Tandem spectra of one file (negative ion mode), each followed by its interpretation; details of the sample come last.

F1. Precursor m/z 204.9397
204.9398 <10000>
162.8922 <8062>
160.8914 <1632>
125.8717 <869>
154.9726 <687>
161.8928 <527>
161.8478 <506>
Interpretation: Likely inorganic or metal-containing ion. RT = 34.9 min Collision energy 21.5.

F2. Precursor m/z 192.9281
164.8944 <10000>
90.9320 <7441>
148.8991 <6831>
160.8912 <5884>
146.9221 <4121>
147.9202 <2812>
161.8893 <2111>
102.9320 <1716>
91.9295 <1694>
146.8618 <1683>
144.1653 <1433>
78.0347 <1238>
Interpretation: Likely inorganic or metal-containing ion. The spectrum may be mixed. RT = 34.9 min Collision energy 21.5.

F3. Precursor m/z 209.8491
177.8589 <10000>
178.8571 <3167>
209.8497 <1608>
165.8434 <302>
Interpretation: Likely inorganic or metal-containing ion. RT = 34.8 min Collision energy 21.5.

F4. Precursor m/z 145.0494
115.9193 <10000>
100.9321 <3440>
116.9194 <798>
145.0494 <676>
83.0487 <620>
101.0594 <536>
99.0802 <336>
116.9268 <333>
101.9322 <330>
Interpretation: Likely inorganic or metal-containing ion. The spectrum may be mixed. RT = 34.9 min Collision energy 21.5.

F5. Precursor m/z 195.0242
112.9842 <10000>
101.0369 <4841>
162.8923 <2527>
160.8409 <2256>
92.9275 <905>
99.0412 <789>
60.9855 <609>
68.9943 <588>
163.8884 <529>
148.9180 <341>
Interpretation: Likely inorganic or metal-containing ion. RT = 34.9 min Collision energy 21.5.

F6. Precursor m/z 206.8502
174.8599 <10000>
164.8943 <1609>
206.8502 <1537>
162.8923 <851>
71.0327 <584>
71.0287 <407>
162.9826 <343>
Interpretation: Likely inorganic or metal-containing ion. RT = 34.9 min Collision energy 21.5.

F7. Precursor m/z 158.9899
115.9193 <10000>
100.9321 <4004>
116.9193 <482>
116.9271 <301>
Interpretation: Likely inorganic or metal-containing ion. The spectrum may be mixed. RT = 34.9 min Collision energy 21.5.

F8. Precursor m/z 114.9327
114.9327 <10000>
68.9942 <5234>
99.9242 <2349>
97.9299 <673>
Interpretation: Likely inorganic or metal-containing ion. This scan alone may not settle the call. The spectrum may be mixed. RT = 34.9 min Collision energy 21.5.

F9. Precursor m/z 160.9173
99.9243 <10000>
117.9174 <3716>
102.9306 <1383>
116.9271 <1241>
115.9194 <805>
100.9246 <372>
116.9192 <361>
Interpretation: Likely inorganic or metal-containing ion. The spectrum may be mixed. RT = 34.9 min Collision energy 21.5.

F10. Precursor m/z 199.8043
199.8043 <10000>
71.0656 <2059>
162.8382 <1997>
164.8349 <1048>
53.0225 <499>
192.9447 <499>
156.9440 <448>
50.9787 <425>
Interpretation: Likely inorganic or metal-containing ion. This scan alone may not settle the call. RT = 34.9 min Collision energy 21.5.

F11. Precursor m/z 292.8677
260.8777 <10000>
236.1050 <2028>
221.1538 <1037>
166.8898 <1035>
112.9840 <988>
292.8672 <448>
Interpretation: Likely inorganic or metal-containing ion. RT = 34.9 min Collision energy 21.5.

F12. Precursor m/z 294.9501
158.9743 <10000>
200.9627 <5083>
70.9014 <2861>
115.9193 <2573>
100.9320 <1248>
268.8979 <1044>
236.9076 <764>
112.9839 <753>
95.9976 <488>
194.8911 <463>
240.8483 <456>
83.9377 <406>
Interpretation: Likely inorganic or metal-containing ion. RT = 34.9 min Collision energy 21.5.

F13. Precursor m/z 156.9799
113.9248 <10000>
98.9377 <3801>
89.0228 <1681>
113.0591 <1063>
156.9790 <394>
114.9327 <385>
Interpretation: Likely inorganic or metal-containing ion. RT = 34.9 min Collision energy 21.5.

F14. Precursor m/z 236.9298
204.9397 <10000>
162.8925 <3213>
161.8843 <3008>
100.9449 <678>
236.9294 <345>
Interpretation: Likely inorganic or metal-containing ion. RT = 34.9 min Collision energy 21.5.

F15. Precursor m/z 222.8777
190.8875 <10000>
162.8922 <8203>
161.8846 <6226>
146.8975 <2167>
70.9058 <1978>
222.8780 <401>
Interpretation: Likely inorganic or metal-containing ion. RT = 34.9 min Collision energy 21.5.

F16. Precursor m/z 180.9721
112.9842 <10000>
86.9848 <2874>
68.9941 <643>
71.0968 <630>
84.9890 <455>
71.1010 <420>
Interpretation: Likely inorganic or metal-containing ion. RT = 34.9 min Collision energy 21.5.

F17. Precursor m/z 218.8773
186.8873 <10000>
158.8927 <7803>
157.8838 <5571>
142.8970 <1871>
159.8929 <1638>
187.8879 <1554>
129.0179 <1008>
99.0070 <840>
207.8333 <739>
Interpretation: Likely inorganic or metal-containing ion. RT = 34.9 min Collision energy 21.5.

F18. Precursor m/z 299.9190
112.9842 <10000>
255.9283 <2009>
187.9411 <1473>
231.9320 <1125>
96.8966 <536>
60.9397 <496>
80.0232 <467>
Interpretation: Likely inorganic or metal-containing ion. RT = 34.9 min Collision energy 21.5.

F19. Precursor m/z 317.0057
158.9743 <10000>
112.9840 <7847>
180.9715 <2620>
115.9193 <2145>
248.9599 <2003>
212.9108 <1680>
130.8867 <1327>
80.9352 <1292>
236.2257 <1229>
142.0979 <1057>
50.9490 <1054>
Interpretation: Likely inorganic or metal-containing ion. RT = 34.9 min Collision energy 21.5.

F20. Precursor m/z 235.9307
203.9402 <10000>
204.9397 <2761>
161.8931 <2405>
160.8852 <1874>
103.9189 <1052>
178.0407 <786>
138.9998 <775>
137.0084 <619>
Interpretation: Likely inorganic or metal-containing ion. RT = 34.9 min Collision energy 21.5.

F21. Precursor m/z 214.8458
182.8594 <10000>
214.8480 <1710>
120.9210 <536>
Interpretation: Likely inorganic or metal-containing ion. This scan alone may not settle the call. The spectrum may be mixed. RT = 34.9 min Collision energy 21.5.

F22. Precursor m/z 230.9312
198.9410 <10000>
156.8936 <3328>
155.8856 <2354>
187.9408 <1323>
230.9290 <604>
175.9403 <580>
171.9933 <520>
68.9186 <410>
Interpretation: Likely inorganic or metal-containing ion. RT = 34.9 min Collision energy 21.5.

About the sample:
Source: Solanum lycopersicum
Acquired on: Thermo Q Exactive Plus Orbitrap
Treatment: hypoxia (48 h waterlogging)
Strain: Moneymaker
Extract: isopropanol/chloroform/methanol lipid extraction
Method: C30 reversed phase, negative mode
Material: roots
Run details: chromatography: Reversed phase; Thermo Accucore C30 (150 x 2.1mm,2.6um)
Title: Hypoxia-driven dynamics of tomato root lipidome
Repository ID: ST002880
